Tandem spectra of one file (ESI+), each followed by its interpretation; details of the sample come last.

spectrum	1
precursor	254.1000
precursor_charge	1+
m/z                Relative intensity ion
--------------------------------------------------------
60.045             9                  C2H6NO+
81.070             7                  C6H9+
95.086             7                  C7H11+
120.081            9                  C8H10N+
152.071            10                 C8H10NO2+
166.086            14                 C9H12NO2+ loss of CH5NaO3
174.022            11
175.075            10
189.091            9
194.081            13                 C10H12NO3+ loss of H5NaO2
212.128            12
217.086            7
235.096            11
254.100            100                C10H17NNaO5+ (precursor)
Interpretation: Tentative composition C10H17NNaO5+. This ion alone may not settle the call. tR 45 s.

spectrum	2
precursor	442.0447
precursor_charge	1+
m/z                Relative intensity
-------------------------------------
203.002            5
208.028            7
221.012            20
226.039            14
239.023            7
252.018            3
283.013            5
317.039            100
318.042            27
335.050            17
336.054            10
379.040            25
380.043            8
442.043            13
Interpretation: Candidate ion formulas, none certain: C17H16NO11S+ (score 0.23, explains 86%). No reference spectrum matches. tR 84 s.

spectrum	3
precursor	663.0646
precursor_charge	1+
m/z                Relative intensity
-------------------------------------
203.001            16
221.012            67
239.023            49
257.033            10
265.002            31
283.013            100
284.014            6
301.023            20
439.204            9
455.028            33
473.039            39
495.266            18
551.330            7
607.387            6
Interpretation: Candidate ion formulas, none certain: C28H23O17S+ (score 0.10, explains 82%). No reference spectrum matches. tR 96 s.

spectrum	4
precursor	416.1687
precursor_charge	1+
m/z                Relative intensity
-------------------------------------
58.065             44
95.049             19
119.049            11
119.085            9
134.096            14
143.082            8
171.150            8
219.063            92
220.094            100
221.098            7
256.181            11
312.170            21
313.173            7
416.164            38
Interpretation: Low-mass fragments fit 171.150 C9H19N2O+, 143.082 C6H11N2O2+, 134.096 C9H12N+, 119.085 C9H11+, 95.049 C6H7O+, 58.065 C3H8N+. Formula: undetermined. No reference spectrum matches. tR 143 s.

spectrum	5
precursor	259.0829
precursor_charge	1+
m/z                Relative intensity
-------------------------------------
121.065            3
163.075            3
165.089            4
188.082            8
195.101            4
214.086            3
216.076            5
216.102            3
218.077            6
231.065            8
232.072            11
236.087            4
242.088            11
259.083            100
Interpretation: Tentative composition C12H11N4O3+. A better scan would help confirm this. tR 148 s.

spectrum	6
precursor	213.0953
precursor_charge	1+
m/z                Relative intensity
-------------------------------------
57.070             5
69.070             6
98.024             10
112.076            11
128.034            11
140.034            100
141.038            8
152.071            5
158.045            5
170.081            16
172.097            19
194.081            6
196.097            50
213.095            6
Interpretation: Tentative composition C10H14NO4+. The selected precursor is its M+1 isotope peak. tR 154 s.

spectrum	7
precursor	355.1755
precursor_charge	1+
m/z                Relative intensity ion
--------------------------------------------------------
98.060             38
114.091            64
123.044            42                 C7H7O2+
125.060            37                 C7H9O2+
141.055            50                 C7H9O3+
143.070            36                 C7H11O3+
161.060            65                 C10H9O2+
163.075            59                 C10H11O2+
169.050            36                 C8H9O4+
177.091            62                 C11H13O2+
195.102            72                 C11H15O3+
259.133            55                 C16H19O3+ loss of C2H8O4
337.165            100                C18H25O6+ loss of H2O
355.176            91                 C18H27O7+ (precursor)
Interpretation: Tentative composition C18H27O7+. tR 160 s.

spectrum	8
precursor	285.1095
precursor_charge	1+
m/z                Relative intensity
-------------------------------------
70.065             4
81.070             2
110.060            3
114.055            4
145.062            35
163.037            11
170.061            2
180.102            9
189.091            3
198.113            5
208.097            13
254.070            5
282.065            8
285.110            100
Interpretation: Low-mass fragments fit 114.055 C5H8NO2+, 110.060 C6H8NO+, 81.070 C6H9+, 70.065 C4H8N+. Formula: undetermined. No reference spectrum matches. tR 164 s.

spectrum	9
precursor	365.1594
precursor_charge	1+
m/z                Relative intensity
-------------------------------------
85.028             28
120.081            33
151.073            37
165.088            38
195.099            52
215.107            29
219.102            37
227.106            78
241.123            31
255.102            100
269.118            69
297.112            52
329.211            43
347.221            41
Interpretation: Precursor loses C6H10O4 to 219.102. Low-mass fragments fit 120.081 C8H10N+, 85.028 C4H5O2+. Formula: undetermined. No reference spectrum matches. tR 167 s.

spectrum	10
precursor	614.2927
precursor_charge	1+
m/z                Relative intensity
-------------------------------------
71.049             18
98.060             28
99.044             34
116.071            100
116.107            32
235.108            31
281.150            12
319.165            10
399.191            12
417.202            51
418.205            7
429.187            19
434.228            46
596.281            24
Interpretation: Precursor loses H2O to 596.281, C6H12O6 to 434.228. Candidate ion formulas, none certain: C28H44N3O12+ (score 0.79, explains 93%); C29H48N3O7S2+ (score 0.09, explains 97%). Top candidate: [M+H]+ of C28H43N3O12. Under C28H44N3O12+: fragment formulas: 596.281 C28H42N3O11+, 434.228 C22H32N3O6+, 429.187 C19H29N2O9+, 417.202 C22H29N2O6+, 319.165 C17H23N2O4+, 281.150 C14H21N2O4+, 235.108 C12H15N2O3+, 116.107 C6H14NO+, 116.071 C5H10NO2+, 99.044 C5H7O2+, 98.060 C5H8NO+, 71.049 C4H7O+. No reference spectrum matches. tR 199 s.

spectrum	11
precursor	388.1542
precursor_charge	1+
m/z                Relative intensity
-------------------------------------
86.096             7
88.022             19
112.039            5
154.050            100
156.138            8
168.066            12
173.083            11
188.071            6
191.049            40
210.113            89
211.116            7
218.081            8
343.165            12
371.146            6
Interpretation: Low-mass fragments fit 168.066 C8H10NO3+, 156.138 C9H18NO+, 154.050 C7H8NO3+, 112.039 C5H6NO2+, 86.096 C5H12N+. Candidate ion formulas, none certain: C16H26N3O6S+ (score 0.16, explains 92%). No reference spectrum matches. tR 199 s.

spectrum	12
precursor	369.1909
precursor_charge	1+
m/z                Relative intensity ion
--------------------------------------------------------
123.044            33                 C7H7O2+
139.039            43                 C7H7O3+
149.096            35                 C10H13O+
153.055            100                C8H9O3+
154.050            62
161.060            34                 C10H9O2+
177.091            40                 C11H13O2+
210.113            41
271.133            34                 C17H19O3+ loss of C2H10O4
301.143            46                 C18H21O4+ loss of CH8O3
319.154            39                 C18H23O5+ loss of CH6O2
351.086            40
351.181            46                 C19H27O6+ loss of H2O
369.190            44                 C19H29O7+ (precursor)
Interpretation: Tentative composition C19H29O7+. tR 215 s.

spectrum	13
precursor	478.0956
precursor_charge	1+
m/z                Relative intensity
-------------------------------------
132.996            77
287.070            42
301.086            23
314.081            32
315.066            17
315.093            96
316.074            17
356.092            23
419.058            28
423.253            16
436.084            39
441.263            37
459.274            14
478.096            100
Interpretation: Precursor loses C2H2O to 436.084. Candidate ion formulas, none certain: C25H20NO7S+ (score 0.54, explains 79%). Top candidate: [M+H]+ of C25H19NO7S. Under C25H20NO7S+: assigned ions: 436.084 C23H18NO6S+, 419.058 C23H15O6S+, 356.092 C22H14NO4+, 315.066 C20H11O4+, 314.081 C20H12NO3+, 301.086 C20H13O3+, 287.070 C19H11O3+, 132.996 C4H5O3S+. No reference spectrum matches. tR 221 s.

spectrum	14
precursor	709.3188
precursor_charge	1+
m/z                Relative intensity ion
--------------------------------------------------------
193.047            7                  C8H10NaO4+
203.104            3
219.099            12                 C11H16NaO3+
359.146            100                C18H24NaO6+
360.150            12
373.162            44                 C19H26NaO6+
374.166            6
Interpretation: Tentative composition C37H50NaO12+. This ion alone may not settle the call. tR 227 s.

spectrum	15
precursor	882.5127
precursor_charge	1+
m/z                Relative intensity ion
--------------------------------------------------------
160.076            29                 C10H10NO+
169.061            15                 C7H9N2O3+
199.144            14                 C10H19N2O2+
214.119            35                 C9H16N3O3+
217.097            10                 C12H13N2O2+
238.155            21                 C12H20N3O2+
302.150            12                 C16H20N3O3+
327.203            39
349.185            11
415.234            100
416.237            15
433.245            24
455.226            56
456.229            11
Interpretation: C44H68N9O10+; most likely C22H32N4O5 as [2M+NH4]+. No structure assigned. This ion alone may not settle the call. tR 249 s.

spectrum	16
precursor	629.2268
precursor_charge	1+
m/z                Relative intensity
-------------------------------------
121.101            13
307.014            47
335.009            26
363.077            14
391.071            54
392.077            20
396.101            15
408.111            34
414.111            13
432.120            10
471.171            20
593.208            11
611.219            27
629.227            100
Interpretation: Low-mass fragments fit 121.101 C9H13+. Candidate ion formulas, none certain: C38H33N2O7+ (score 0.16, explains 97%). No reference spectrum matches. tR 263 s.

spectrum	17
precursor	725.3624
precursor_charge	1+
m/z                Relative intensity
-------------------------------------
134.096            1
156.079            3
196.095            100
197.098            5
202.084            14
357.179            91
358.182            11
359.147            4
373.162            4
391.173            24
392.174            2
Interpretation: Tentative composition C33H57O17+. This ion alone may not settle the call. tR 266 s.

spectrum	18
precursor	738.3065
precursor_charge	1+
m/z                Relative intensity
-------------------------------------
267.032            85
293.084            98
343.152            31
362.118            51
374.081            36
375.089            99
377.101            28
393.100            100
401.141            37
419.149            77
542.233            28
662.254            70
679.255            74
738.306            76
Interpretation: Candidate ion formulas, none certain: C46H44NO8+ (score 0.74, explains 92%). Top candidate: [M+H]+ of C46H43NO8. Under C46H44NO8+: peaks explained: 662.254 C43H36NO6+, 542.233 C36H32NO4+, 419.149 C25H23O6+, 377.101 C22H17O6+, 362.118 C25H16NO2+. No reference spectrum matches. tR 271 s.

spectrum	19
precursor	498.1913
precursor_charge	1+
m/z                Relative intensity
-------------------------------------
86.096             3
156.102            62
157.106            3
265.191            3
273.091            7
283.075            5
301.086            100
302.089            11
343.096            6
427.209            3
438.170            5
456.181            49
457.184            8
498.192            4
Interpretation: Precursor loses C2H2O to 456.181. Low-mass fragments fit 156.102 C8H14NO2+. Formula: undetermined. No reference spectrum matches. tR 298 s.

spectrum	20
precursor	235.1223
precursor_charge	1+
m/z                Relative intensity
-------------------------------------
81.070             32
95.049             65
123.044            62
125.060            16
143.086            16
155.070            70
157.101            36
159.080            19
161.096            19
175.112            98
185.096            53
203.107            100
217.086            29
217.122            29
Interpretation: Low-mass fragments fit 157.101 C12H13+, 143.086 C11H11+, 81.070 C6H9+. Formula: undetermined. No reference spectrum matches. tR 333 s.

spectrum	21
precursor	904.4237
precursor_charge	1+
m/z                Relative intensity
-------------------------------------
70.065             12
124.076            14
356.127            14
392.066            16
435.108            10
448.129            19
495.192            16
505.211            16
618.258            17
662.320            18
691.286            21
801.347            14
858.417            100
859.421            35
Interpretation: Precursor loses CH2O2 to 858.417. Low-mass fragments fit 124.076 C7H10NO+, 70.065 C4H8N+. Formula: undetermined. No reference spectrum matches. tR 346 s.

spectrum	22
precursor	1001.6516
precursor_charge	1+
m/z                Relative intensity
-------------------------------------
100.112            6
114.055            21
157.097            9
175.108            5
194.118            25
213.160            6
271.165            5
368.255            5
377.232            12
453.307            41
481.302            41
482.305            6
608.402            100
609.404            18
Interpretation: Low-mass fragments fit 157.097 C7H13N2O2+, 114.055 C5H8NO2+, 100.112 C6H14N+. Formula: undetermined. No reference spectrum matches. tR 347 s.

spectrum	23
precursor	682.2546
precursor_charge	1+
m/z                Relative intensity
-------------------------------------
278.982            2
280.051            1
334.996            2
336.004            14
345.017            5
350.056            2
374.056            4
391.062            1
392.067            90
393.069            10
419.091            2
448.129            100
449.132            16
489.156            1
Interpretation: Formula: undetermined. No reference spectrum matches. tR 348 s.

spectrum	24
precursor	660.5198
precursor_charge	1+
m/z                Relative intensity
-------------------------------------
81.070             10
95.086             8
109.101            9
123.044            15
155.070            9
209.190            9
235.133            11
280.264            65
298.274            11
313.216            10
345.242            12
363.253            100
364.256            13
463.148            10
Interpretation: Candidate ion formulas, none certain: C40H70NO6+ (score 0.61, explains 76%). Under C40H70NO6+: peaks explained: 363.253 C22H35O4+, 345.242 C22H33O3+, 313.216 C21H29O2+, 298.274 C18H36NO2+, 280.264 C18H34NO+, 235.133 C14H19O3+, 209.190 C14H25O+, 155.070 C8H11O3+, 123.044 C7H7O2+, 109.101 C8H13+, 95.086 C7H11+, 81.070 C6H9+. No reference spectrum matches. tR 350 s.

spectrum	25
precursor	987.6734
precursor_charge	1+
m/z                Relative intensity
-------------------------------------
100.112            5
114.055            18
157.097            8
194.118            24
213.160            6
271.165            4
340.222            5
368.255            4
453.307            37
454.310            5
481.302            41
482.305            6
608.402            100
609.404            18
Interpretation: Low-mass fragments fit 157.097 C7H13N2O2+, 114.055 C5H8NO2+. Formula: undetermined. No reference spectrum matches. tR 351 s.

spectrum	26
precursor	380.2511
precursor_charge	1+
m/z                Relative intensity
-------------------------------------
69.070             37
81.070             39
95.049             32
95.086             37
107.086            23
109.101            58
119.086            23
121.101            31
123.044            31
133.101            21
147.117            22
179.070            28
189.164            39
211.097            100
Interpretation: C22H35O5+; most likely C22H34O5 as [M+H]+. No structure assigned. Likely class: Prenol lipids. The selected precursor is its M+1 isotope peak. tR 355 s.

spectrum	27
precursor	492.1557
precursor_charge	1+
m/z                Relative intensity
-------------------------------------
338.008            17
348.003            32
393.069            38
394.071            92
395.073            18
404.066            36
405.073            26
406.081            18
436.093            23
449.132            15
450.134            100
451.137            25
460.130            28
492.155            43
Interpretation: Precursor loses CH4O to 460.130, C4H8 to 436.093. Formula: undetermined. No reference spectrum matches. tR 358 s.

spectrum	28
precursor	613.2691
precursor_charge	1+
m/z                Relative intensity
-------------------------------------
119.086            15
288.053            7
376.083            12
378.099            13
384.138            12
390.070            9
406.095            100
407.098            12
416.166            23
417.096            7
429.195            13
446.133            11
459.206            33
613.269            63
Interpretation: Low-mass fragments fit 119.086 C9H11+. Formula: undetermined. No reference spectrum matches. tR 358 s.

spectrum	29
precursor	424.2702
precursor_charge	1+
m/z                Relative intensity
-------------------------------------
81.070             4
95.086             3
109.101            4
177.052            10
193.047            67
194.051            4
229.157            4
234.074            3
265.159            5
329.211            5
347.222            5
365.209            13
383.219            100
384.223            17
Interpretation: Composition C23H38NO6+; not identified further. A better scan would help confirm this. Much of the strong signal is not assigned to this ion. tR 366 s.

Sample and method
Sample origin: Alternaria
Mass spectrometer: Q Exactive
Study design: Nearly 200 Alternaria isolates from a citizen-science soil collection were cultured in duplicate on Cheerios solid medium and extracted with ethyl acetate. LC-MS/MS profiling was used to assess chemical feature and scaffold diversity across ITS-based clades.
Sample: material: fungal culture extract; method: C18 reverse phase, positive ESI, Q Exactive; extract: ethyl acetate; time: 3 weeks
Title: Chemical and Genetic Fungal Diversity
Repository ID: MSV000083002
